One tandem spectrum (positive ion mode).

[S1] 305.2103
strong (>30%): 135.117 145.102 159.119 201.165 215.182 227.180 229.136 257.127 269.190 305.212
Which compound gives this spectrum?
Composition C19H29O3+; not identified further. Observed at 3.5 min.

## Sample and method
Source given for the study: animalia
Acquired on: maXis
Preparation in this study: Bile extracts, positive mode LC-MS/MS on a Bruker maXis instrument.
Method: positive mode LC-MS/MS, maXis
Material: bile
Data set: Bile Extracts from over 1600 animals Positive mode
